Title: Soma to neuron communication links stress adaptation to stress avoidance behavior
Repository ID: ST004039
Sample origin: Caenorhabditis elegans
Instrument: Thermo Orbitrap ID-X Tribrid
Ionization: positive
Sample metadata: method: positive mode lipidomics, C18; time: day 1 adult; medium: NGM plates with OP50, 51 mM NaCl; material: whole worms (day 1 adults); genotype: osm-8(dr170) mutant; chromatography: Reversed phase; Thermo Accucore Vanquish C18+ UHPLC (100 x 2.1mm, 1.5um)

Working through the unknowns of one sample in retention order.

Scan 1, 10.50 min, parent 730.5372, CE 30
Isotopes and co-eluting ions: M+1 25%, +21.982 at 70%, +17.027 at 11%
170.0588:26[C11H8NO+] 184.0739:50[C5H15NO4P+] 397.8655:19 561.4899:100[C39H63NO+•]
Interpretation: Likely formula C40H76NO8P ([M+H]+, ion C40H77NO8P+). Likely class: Glycerophospholipids.
Possible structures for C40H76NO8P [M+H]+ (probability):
  20% PE-NMe2(18:2(9Z,12Z)/15:0), CCCCCC=CCC=CCCCCCCCC(=O)OCC(COP(=O)(O)OCCN(C)C)OC(=O)CCCCCCCCCCCCCC
  15% PE-NMe2(15:0/18:2(9Z,12Z)), CCCCCC=CCC=CCCCCCCCC(=O)OC(COC(=O)CCCCCCCCCCCCCC)COP(=O)(O)OCCN(C)C
  65% other

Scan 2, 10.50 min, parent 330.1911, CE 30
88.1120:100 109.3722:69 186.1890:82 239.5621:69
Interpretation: Ion formula probably C16H28NO6+. This scan alone may not settle the call. Some main peaks are unassigned, so the spectrum may be mixed. The spectrum may be mixed.

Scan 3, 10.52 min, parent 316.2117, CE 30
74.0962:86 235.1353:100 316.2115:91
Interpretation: Ion formula probably C16H30NO5+. This scan alone may not settle the call. The spectrum may be mixed.

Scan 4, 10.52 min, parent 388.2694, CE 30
64.5883:27 80.8334:27 88.1119:100[C5H14N+] 243.1172:25
Interpretation: Ion formula probably C20H38NO6+. Another ion of the same compound would help confirm this. The spectrum may be mixed.

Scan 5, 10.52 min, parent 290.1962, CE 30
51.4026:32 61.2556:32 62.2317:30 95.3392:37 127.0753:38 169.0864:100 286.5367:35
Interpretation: Ion formula probably C14H28NO5+. Another ion of the same compound would help confirm this. Some main peaks are unassigned, so the spectrum may be mixed. The spectrum may be mixed.

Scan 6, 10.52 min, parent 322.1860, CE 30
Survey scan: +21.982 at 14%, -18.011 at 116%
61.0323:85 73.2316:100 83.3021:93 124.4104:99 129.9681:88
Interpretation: Composition C14H28NO7+; not identified further. This scan alone may not settle the call. Some main peaks are unassigned, so the spectrum may be mixed.

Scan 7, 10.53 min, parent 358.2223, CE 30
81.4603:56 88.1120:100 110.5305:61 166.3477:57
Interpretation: Ion formula probably C18H32NO6+. Another ion of the same compound would help confirm this. Some main peaks are unassigned, so the spectrum may be mixed. The spectrum may be mixed.

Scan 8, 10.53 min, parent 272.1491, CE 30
111.0433:53[C6H7O2+] 132.0013:38 167.1065:100[C10H15O2+] 209.1167:49[C12H17O3+]
Interpretation: Ion formula probably C13H22NO5+. The spectrum may be mixed.

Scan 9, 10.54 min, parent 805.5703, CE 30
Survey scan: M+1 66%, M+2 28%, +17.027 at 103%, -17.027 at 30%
95.0857:12[C7H11+] 102.0551:23[C4H8NO2+] 109.1006:11[C8H13+] 130.0497:9[C5H8NO3+] 146.9825:30 184.0735:69[C5H15NO4P+] 589.5182:100[C38H69O4+] 622.4921:25
Interpretation: Ion formula probably C42H82N2O10P+. Another ion of the same compound would help confirm this.

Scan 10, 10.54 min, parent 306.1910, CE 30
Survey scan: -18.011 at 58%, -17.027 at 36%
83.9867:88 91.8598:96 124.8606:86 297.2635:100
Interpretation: Ion formula probably C14H28NO6+. Another ion of the same compound would help confirm this. Some main peaks are unassigned, so the spectrum may be mixed.

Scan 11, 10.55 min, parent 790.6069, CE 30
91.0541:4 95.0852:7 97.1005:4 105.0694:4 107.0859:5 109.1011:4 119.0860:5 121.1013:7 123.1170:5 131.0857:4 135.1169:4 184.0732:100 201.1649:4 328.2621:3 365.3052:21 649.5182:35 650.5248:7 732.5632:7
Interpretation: Fragments with one fitting formula: 121.1013 C9H13+, 95.0852 C7H11+. No confident formula. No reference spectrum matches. The spectrum may be mixed.

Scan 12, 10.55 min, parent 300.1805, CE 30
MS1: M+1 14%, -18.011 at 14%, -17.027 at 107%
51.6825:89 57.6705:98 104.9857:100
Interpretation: Ion formula probably C15H26NO5+. This scan alone may not settle the call. Some main peaks are unassigned, so the spectrum may be mixed.

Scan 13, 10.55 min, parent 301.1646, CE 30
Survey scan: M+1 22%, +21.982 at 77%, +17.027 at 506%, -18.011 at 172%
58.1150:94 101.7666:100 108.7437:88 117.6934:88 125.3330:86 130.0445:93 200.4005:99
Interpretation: Ion formula probably C15H25O6+. Another ion of the same compound would help confirm this. Some main peaks are unassigned, so the spectrum may be mixed.

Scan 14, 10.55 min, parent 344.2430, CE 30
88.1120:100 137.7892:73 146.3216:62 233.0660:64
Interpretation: Ion formula probably C18H34NO5+. This scan alone may not settle the call. Some main peaks are unassigned, so the spectrum may be mixed. The spectrum may be mixed.

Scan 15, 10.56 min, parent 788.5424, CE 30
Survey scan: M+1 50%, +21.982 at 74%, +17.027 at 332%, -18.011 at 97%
83.0856:19[C6H11+] 97.1007:18[C7H13+] 102.0548:32[C4H8NO2+] 184.0732:64[C5H15NO4P+] 217.1378:14 238.9939:12[C6H8O8P+] 313.2723:17[C19H37O3+] 385.0028:15 589.5191:100[C38H69O4+] 590.5300:16[C41H68NO+]
Interpretation: Ion formula probably C42H79NO10P+.

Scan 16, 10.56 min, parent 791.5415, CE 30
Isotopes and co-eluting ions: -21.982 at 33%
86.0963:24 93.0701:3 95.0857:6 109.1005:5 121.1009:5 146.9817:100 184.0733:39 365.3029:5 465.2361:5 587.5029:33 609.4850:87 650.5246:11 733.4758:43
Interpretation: Ion formula probably C45H77NO8P+. What was isolated is the M+1 isotope of that ion.

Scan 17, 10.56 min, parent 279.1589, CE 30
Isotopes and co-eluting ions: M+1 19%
57.0698:5[C4H9+] 149.0230:100[C8H5O3+] 217.9143:3
Interpretation: [M+H]+ of C16H22O4; a weak lead is Dibutyl phthalate, CCCCOC(=O)c1ccccc1C(=O)OCCCC or something close to it. Likely class: Benzene and substituted derivatives.
Possible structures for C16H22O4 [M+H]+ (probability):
  32% Dibutyl phthalate, CCCCOC(=O)c1ccccc1C(=O)OCCCC
  10% Diisobutyl phthalate, CC(C)COC(=O)c1ccccc1C(=O)OCC(C)C
  7% Octyl hydrogen phthalate, CCCCCCCCOC(=O)c1ccccc1C(=O)O
  51% other

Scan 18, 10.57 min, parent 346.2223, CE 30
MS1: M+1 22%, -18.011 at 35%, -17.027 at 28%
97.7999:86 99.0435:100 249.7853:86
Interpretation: Ion formula probably C17H32NO6+. Another ion of the same compound would help confirm this. Some main peaks are unassigned, so the spectrum may be mixed.

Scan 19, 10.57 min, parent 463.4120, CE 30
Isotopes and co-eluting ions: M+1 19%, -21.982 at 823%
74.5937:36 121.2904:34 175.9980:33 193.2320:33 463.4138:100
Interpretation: Composition C28H56NaO3+; not identified further. Another ion of the same compound would help confirm this. Some main peaks are unassigned, so the spectrum may be mixed.

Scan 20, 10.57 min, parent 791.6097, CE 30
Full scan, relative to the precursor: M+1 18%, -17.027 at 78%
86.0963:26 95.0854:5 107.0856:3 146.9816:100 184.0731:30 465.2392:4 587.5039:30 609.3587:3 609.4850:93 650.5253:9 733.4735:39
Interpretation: Fragments with one fitting formula: 95.0854 C7H11+, 86.0963 C5H12N+. No confident formula. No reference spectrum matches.

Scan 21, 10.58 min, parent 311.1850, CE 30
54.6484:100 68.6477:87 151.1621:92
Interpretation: Ion formula probably C17H27O5+. Another ion of the same compound would help confirm this. Some main peaks are unassigned, so the spectrum may be mixed. The spectrum may be mixed.

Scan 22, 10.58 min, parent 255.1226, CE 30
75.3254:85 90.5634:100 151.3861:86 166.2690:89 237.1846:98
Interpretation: Ion formula probably C13H19O5+. Another ion of the same compound would help confirm this. Some main peaks are unassigned, so the spectrum may be mixed. The spectrum may be mixed.

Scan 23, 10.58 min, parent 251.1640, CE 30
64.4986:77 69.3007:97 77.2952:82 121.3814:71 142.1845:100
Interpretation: Ion formula probably C15H23O3+. This scan alone may not settle the call. Some main peaks are unassigned, so the spectrum may be mixed. The spectrum may be mixed.

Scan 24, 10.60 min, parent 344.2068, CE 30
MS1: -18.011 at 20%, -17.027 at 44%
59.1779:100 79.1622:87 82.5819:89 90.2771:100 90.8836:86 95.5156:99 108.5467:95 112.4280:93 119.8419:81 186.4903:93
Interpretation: Ion formula probably C17H30NO6+. Another ion of the same compound would help confirm this. Some main peaks are unassigned, so the spectrum may be mixed.

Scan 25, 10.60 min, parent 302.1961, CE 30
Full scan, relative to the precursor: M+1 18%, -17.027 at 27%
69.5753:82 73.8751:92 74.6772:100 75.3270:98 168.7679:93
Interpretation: Ion formula probably C15H28NO5+. This scan alone may not settle the call. Some main peaks are unassigned, so the spectrum may be mixed.
